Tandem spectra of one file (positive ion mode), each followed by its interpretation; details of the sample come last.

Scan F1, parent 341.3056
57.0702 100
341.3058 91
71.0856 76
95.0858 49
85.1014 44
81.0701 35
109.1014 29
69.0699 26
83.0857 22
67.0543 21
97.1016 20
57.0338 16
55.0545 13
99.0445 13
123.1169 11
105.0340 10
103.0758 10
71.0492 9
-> Probably MG 18:0, C21H42O4, as [M+H-H2O]+. tR 0.3 min.
Fragment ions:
  341.3058: precursor
  109.1014: C8H13+
  103.0758: C5H11O2+
  99.0445: C5H7O2+
  97.1016: C7H13+
  95.0858: C7H11+
  85.1014: C6H13+
  83.0857: C6H11+
  81.0701: C6H9+
  71.0856: C5H11+
  71.0492: C4H7O+
  69.0699: C5H9+
  67.0543: C5H7+
  57.0702: C4H9+
  57.0338: C3H5O+
  55.0545: C4H7+

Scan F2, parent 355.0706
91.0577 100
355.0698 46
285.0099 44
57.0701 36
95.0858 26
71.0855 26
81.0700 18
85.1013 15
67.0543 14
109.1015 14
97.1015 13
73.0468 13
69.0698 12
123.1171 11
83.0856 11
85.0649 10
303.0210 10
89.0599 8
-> Fragments with one fitting formula: 109.1015 C8H13+, 97.1015 C7H13+, 95.0858 C7H11+, 89.0599 C4H9O2+, 85.1013 C6H13+, 85.0649 C5H9O+, 83.0856 C6H11+, 81.0700 C6H9+, 71.0855 C5H11+, 69.0698 C5H9+, 67.0543 C5H7+, 57.0701 C4H9+. Formula: undetermined. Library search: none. tR 0.5 min.

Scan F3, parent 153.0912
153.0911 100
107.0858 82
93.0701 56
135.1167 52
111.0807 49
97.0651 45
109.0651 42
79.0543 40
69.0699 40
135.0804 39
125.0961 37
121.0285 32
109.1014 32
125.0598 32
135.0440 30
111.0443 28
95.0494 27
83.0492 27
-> Ion C9H13O2+, likely [M+H]+ of C9H12O2; structure open. tR 1.4 min.
Structure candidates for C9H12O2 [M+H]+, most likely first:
  0.06 2-Propenyl 2,4-hexadienoate, C=CCOC(=O)C=CC=CC
  0.04 [(2Z,4Z)-hepta-2,4,6-trienyl] acetate, C=CC=CC=CCOC(C)=O
  0.90 something else
Fragment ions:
  153.0911: precursor
  135.0804: C9H11O+
  125.0961: C8H13O+
  125.0598: C7H9O2+
  111.0807: C7H11O+
  111.0443: C6H7O2+
  109.1014: C8H13+
  109.0651: C7H9O+
  107.0858: C8H11+
  97.0651: C6H9O+
  95.0494: C6H7O+
  93.0701: C7H9+
  83.0492: C5H7O+
  79.0543: C6H7+
  69.0699: C5H9+

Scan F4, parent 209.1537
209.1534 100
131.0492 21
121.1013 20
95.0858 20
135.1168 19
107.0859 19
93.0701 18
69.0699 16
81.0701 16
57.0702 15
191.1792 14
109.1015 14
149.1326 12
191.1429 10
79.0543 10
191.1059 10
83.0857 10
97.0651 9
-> Ion formula C13H21O2+; adduct and structure open. tR 1.2 min.
Fragment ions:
  209.1534: precursor
  191.1429: C13H19O+
  149.1326: C11H17+
  135.1168: C10H15+
  109.1015: C8H13+
  107.0859: C8H11+
  97.0651: C6H9O+
  95.0858: C7H11+
  93.0701: C7H9+
  83.0857: C6H11+
  81.0701: C6H9+
  79.0543: C6H7+
  69.0699: C5H9+
  57.0702: C4H9+

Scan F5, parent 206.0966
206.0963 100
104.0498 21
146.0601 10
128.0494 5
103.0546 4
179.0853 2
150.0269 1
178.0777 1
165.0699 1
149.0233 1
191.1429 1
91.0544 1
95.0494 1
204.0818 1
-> Ion C15H12N+, likely [M+H]+ of C15H11N; structure open. tR 0.8 min.
Structure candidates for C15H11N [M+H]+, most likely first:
  0.07 2,4-diphenylazete, C1=C(c2ccccc2)N=C1c1ccccc1
  0.04 1,3-diphenylprop-2-yn-1-imine, N=C(C#Cc1ccccc1)c1ccccc1
  0.03 C1=C(c2ccccc2)C(c2ccccc2)=N1 (in silico)
  0.86 something else
Fragment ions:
  206.0963: precursor
  179.0853: C14H11+
  165.0699: C13H9+
  128.0494: C9H6N+
  104.0498: C7H6N+
  103.0546: C8H7+

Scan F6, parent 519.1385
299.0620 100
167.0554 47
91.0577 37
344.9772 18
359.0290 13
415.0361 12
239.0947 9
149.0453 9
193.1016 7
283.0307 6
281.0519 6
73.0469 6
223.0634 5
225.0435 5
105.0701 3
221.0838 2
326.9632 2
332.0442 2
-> Likely siloxane background ion. tR 0.5 min.

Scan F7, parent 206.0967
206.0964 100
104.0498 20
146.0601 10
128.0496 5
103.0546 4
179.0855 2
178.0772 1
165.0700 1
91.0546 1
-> Ion C15H12N+, likely [M+H]+ of C15H11N; structure open. tR 0.1 min.
Structure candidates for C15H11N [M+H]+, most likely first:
  0.07 2,4-diphenylazete, C1=C(c2ccccc2)N=C1c1ccccc1
  0.04 1,3-diphenylprop-2-yn-1-imine, N=C(C#Cc1ccccc1)c1ccccc1
  0.03 C1=C(c2ccccc2)C(c2ccccc2)=N1 (in silico)
  0.86 something else
Fragment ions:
  206.0964: precursor
  179.0855: C14H11+
  165.0700: C13H9+
  128.0496: C9H6N+
  104.0498: C7H6N+
  103.0546: C8H7+

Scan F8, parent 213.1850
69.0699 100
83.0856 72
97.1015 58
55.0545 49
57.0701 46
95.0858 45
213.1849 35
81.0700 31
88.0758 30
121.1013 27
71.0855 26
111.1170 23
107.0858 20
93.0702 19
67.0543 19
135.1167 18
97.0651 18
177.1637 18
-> Ion formula C13H25O2+; adduct and structure open. tR 0.9 min.
Fragment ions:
  213.1849: precursor
  177.1637: C13H21+
  135.1167: C10H15+
  111.1170: C8H15+
  107.0858: C8H11+
  97.1015: C7H13+
  97.0651: C6H9O+
  95.0858: C7H11+
  93.0702: C7H9+
  83.0856: C6H11+
  81.0700: C6H9+
  71.0855: C5H11+
  69.0699: C5H9+
  67.0543: C5H7+
  57.0701: C4H9+
  55.0545: C4H7+

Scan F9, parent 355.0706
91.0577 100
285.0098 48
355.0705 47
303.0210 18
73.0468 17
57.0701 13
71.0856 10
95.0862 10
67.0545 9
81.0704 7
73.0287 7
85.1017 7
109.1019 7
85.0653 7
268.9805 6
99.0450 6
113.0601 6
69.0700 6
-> Likely siloxane background ion. tR 1.3 min.

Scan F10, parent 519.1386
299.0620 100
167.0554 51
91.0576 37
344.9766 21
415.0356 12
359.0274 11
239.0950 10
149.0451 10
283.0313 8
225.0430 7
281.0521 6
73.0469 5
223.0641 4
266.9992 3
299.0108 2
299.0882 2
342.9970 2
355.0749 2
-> Likely siloxane background ion. tR 1.0 min.

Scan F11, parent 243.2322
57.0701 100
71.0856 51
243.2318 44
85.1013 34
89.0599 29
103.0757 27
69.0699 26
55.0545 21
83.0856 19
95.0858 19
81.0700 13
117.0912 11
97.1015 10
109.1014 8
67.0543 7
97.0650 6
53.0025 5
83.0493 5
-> Ion C15H31O2+, likely [M+H]+ of C15H30O2; structure open. Class: Fatty Acyls. tR 1.2 min.
Structure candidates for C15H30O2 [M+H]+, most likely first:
  0.12 Pentadecanoic acid, CCCCCCCCCCCCCCC(=O)O
  0.04 Methyl tetradecanoate, CCCCCCCCCCCCCC(=O)OC
  0.84 something else
Fragment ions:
  243.2318: precursor
  117.0912: C6H13O2+
  109.1014: C8H13+
  103.0757: C5H11O2+
  97.1015: C7H13+
  97.0650: C6H9O+
  95.0858: C7H11+
  85.1013: C6H13+
  83.0856: C6H11+
  83.0493: C5H7O+
  81.0700: C6H9+
  71.0856: C5H11+
  69.0699: C5H9+
  67.0543: C5H7+
  57.0701: C4H9+
  55.0545: C4H7+

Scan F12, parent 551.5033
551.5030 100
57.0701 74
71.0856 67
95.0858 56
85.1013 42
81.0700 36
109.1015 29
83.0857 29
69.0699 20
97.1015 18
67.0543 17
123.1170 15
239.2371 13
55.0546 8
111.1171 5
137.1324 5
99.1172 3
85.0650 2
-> Best ion formula, uncertain: C35H67O4+. tR 0.1 min.
Fragment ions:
  551.5030: precursor
  239.2371: C16H31O+
  137.1324: C10H17+
  111.1171: C8H15+
  109.1015: C8H13+
  99.1172: C7H15+
  97.1015: C7H13+
  95.0858: C7H11+
  85.1013: C6H13+
  83.0857: C6H11+
  81.0700: C6H9+
  71.0856: C5H11+
  69.0699: C5H9+
  67.0543: C5H7+
  57.0701: C4H9+
  55.0546: C4H7+

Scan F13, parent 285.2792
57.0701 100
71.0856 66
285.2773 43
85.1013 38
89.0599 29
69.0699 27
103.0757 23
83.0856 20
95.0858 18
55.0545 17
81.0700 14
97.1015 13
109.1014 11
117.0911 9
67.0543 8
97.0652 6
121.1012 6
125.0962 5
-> [M+H]+ of C18H36O2; a weak lead is stearic acid, CCCCCCCCCCCCCCCCCC(=O)O or something close to it. tR 0.6 min.
Structure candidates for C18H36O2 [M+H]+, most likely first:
  0.51 stearic acid, CCCCCCCCCCCCCCCCCC(=O)O
  0.06 ethyl hexadecanoate, CCCCCCCCCCCCCCCC(=O)OCC
  0.43 something else
Fragment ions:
  285.2773: precursor
  125.0962: C8H13O+
  117.0911: C6H13O2+
  109.1014: C8H13+
  103.0757: C5H11O2+
  97.1015: C7H13+
  97.0652: C6H9O+
  95.0858: C7H11+
  85.1013: C6H13+
  83.0856: C6H11+
  81.0700: C6H9+
  71.0856: C5H11+
  69.0699: C5H9+
  67.0543: C5H7+
  57.0701: C4H9+
  55.0545: C4H7+

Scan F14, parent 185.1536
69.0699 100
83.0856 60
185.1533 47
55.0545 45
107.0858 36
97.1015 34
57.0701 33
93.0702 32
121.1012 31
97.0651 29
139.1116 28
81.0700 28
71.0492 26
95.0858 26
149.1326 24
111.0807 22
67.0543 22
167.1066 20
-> Likely delta-Undecalactone, CCCCCCC1CCCC(=O)O1 or a close isomer (C11H20O2, [M+H]+). tR 1.2 min.
Structure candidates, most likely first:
  0.30 delta-Undecalactone, CCCCCCC1CCCC(=O)O1 as [M+H]+
  0.06 11-hydroxyundecanoic acid, O=C(O)CCCCCCCCCCO as [M+H-H2O]+
  0.04 CCCCCCC1(C)CCC(=O)O1 as [M+H]+
  0.60 something else
Fragment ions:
  185.1533: precursor
  149.1326: C11H17+
  139.1116: C9H15O+
  111.0807: C7H11O+
  107.0858: C8H11+
  97.1015: C7H13+
  97.0651: C6H9O+
  95.0858: C7H11+
  93.0702: C7H9+
  83.0856: C6H11+
  81.0700: C6H9+
  71.0492: C4H7O+
  69.0699: C5H9+
  67.0543: C5H7+
  57.0701: C4H9+
  55.0545: C4H7+

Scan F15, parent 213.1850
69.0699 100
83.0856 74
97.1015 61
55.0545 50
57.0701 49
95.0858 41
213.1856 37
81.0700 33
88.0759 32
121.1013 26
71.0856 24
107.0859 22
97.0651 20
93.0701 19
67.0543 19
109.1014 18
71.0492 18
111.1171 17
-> Ion formula C13H25O2+; adduct and structure open. tR 0.5 min.
Fragment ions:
  213.1856: precursor
  111.1171: C8H15+
  109.1014: C8H13+
  107.0859: C8H11+
  97.1015: C7H13+
  97.0651: C6H9O+
  95.0858: C7H11+
  93.0701: C7H9+
  83.0856: C6H11+
  81.0700: C6H9+
  71.0856: C5H11+
  71.0492: C4H7O+
  69.0699: C5H9+
  67.0543: C5H7+
  57.0701: C4H9+
  55.0545: C4H7+

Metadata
Acquired on: Q Exactive
Run details: run type: pooled QC; method: positive mode, Q Exactive, MS2 DDA
Study: DOM LCMS Interlab Ring Trial - Lab 2
